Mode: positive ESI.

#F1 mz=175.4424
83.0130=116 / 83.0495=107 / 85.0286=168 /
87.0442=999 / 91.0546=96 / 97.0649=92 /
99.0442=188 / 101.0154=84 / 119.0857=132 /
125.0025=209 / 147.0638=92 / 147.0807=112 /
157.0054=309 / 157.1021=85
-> No confident match or formula. Eluted at 2.9 min.

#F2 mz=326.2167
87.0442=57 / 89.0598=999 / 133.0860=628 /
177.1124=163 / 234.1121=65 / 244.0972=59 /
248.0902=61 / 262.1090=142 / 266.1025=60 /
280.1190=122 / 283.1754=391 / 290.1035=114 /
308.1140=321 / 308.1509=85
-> Ion formula probably C14H32NO7+. Eluted at 2.9 min.
Peak formulas, by exact mass: 283.1754: C12H27O7+ | 177.1124: C8H17O4+ | 133.0860: C6H13O3+ | 89.0598: C4H9O2+ | 87.0442: C4H7O2+

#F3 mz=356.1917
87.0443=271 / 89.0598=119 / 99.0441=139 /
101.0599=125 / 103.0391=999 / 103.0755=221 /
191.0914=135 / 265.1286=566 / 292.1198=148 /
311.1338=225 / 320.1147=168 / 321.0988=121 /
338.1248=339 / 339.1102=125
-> Ion C14H30NO9+, likely [M+NH4]+ of C14H26O9; structure open. Likely class: Carboxylic acids and derivatives. Eluted at 3.0 min.
Peak formulas, by exact mass: 311.1338: C12H23O9+ | 265.1286: C11H21O7+ | 191.0914: C8H15O5+ | 103.0755: C5H11O2+ | 103.0391: C4H7O3+ | 101.0599: C5H9O2+ | 99.0441: C5H7O2+ | 89.0598: C4H9O2+ | 87.0443: C4H7O2+
Structure candidates for C14H26O9 [M+NH4]+, most likely first: CCOC(=O)COCCOCCOCCOCCOCC(=O)O, p=0.21 | none of these, p=0.79

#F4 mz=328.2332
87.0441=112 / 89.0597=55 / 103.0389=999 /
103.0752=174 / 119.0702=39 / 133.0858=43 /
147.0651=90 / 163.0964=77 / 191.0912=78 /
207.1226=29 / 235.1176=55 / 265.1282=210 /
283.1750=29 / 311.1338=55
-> [M+NH4]+ of C14H30O7; best candidate, uncertain: CCOCCOCCOCCOCCOCCOCCO. Likely class: Organooxygen compounds. This scan alone may not settle the call. Eluted at 3.1 min.
Peak formulas, by exact mass: 163.0964: C7H15O4+ | 147.0651: C6H11O4+ | 133.0858: C6H13O3+ | 103.0752: C5H11O2+ | 103.0389: C4H7O3+ | 89.0597: C4H9O2+ | 87.0441: C4H7O2+
Structure candidates for C14H30O7 [M+NH4]+, most likely first: CCOCCOCCOCCOCCOCCOCCO, p=0.57 | none of these, p=0.43

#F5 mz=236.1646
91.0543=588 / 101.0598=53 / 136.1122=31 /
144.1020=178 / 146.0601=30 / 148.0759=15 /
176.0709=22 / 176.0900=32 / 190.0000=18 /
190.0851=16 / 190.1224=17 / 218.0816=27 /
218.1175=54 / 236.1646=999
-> Composition C14H22NO2+; not identified further. Eluted at 3.1 min.
Peak formulas, by exact mass: 236.1646: C14H22NO2+ (precursor) | 144.1020: C7H14NO2+ | 136.1122: C9H14N+ | 101.0598: C5H9O2+ | 91.0543: C7H7+
Structure candidates, most likely first: benzyl-(4-methoxy-4-oxobutyl)-dimethylazanium, COC(=O)CCC[N+](C)(C)Cc1ccccc1 as [M]+, p=0.24 | 5-(1-phenylpropan-2-ylamino)pentanoic acid, CC(Cc1ccccc1)NCCCCC(=O)O as [M+H]+, p=0.05 | none of these, p=0.71

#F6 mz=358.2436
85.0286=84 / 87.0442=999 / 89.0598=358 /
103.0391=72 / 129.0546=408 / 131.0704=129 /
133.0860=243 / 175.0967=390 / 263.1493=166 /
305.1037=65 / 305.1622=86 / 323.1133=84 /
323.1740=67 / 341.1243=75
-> Small ions: 133.0860 C6H13O3+, 131.0704 C6H11O3+, 129.0546 C6H9O3+, 103.0391 C4H7O3+, 89.0598 C4H9O2+, 87.0442 C4H7O2+, 85.0286 C4H5O2+. Eluted at 3.1 min.

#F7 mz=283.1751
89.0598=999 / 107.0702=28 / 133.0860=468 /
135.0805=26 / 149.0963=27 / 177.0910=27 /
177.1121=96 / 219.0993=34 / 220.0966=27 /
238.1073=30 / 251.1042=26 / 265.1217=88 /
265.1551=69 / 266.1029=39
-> [M+H]+ of C12H26O7; best candidate, uncertain: Hexaethylene glycol, OCCOCCOCCOCCOCCOCCO. Eluted at 3.1 min.
Peak formulas, by exact mass: 177.1121: C8H17O4+ | 133.0860: C6H13O3+ | 89.0598: C4H9O2+
Structure candidates for C12H26O7 [M+H]+, most likely first: Hexaethylene glycol, OCCOCCOCCOCCOCCOCCO, p=0.70 | none of these, p=0.30

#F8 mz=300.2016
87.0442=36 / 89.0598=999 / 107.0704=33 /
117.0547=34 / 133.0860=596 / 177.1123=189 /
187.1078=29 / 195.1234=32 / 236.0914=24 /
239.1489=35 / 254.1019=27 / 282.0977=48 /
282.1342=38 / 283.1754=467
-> [M+NH4]+ of C12H26O7, probably Hexaethylene glycol, OCCOCCOCCOCCOCCOCCO. Likely class: Organooxygen compounds. Eluted at 3.2 min.
Peak formulas, by exact mass: 283.1754: C12H27O7+ | 133.0860: C6H13O3+ from *CCOCCOCCO | 89.0598: C4H9O2+ from *CCOCCO
Structure candidates for C12H26O7 [M+NH4]+, most likely first: Hexaethylene glycol, OCCOCCOCCOCCOCCOCCO, p=0.77 | none of these, p=0.23

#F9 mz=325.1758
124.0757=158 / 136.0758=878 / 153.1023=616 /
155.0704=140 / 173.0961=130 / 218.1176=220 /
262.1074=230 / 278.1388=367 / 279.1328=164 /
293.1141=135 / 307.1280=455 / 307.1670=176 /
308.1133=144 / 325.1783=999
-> Small ions: 155.0704 C8H11O3+, 153.1023 C8H13N2O+, 136.0758 C8H10NO+, 124.0757 C7H10NO+. Eluted at 3.2 min.

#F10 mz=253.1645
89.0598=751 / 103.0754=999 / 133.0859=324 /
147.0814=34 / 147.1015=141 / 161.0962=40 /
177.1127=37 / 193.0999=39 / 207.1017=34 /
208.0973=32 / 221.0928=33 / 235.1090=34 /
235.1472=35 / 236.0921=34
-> Tentatively 2,5,8,11,14-Pentaoxahexadecan-16-ol, COCCOCCOCCOCCOCCO or a related isomer (C11H24O6, [M+H]+). Likely class: Organooxygen compounds. Eluted at 3.3 min.
Peak formulas, by exact mass: 147.1015: C7H15O3+ | 133.0859: C6H13O3+ | 103.0754: C5H11O2+ | 89.0598: C4H9O2+
Structure candidates for C11H24O6 [M+H]+, most likely first: 2,5,8,11,14-Pentaoxahexadecan-16-ol, COCCOCCOCCOCCOCCO, p=0.22 | none of these, p=0.78

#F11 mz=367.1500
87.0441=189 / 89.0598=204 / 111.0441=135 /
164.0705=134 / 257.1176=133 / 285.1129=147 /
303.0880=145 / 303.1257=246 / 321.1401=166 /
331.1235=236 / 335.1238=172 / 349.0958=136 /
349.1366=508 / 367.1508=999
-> Ion formula probably C17H23N2O7+. Another ion of the same compound would help confirm this. Eluted at 3.3 min.

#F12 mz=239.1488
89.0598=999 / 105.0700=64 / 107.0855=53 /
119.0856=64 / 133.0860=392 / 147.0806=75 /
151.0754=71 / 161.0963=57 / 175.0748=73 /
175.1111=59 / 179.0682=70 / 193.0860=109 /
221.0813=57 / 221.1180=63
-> Tentatively pentaethylene glycol, OCCOCCOCCOCCOCCO or a related isomer (C10H22O6, [M+H]+). Eluted at 3.3 min.
Peak formulas, by exact mass: 151.0754: C9H11O2+ | 133.0860: C6H13O3+ | 119.0856: C9H11+ | 107.0855: C8H11+ | 105.0700: C8H9+ | 89.0598: C4H9O2+
Structure candidates for C10H22O6 [M+H]+, most likely first: pentaethylene glycol, OCCOCCOCCOCCOCCO, p=0.43 | none of these, p=0.57

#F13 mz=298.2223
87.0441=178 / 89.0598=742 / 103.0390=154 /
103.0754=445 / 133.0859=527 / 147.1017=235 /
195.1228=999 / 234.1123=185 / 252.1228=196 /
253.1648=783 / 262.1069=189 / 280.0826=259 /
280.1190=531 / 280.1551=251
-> Ion C13H32NO6+, likely [M+NH4]+ of C13H28O6; structure open. Eluted at 3.3 min.
Peak formulas, by exact mass: 253.1648: C11H25O6+ | 195.1228: C8H19O5+ | 147.1017: C7H15O3+ | 133.0859: C6H13O3+ | 103.0754: C5H11O2+ | 103.0390: C4H7O3+ | 89.0598: C4H9O2+ | 87.0441: C4H7O2+

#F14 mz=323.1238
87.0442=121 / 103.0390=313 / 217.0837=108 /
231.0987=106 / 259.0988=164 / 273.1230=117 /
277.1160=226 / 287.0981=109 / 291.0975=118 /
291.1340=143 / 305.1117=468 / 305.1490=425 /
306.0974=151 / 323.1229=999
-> Ion formula probably C15H19N2O6+. This scan alone may not settle the call. Eluted at 3.3 min.

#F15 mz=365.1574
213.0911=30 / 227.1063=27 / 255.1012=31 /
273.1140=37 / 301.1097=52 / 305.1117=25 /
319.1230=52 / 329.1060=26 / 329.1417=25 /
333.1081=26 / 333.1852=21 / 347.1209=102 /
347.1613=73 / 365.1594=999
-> Composition C14H30KO8+; not identified further. Another ion of the same compound would help confirm this. Eluted at 3.3 min.

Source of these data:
Source given for the study: environmental samples
Acquired on: Q Exactive
Preparation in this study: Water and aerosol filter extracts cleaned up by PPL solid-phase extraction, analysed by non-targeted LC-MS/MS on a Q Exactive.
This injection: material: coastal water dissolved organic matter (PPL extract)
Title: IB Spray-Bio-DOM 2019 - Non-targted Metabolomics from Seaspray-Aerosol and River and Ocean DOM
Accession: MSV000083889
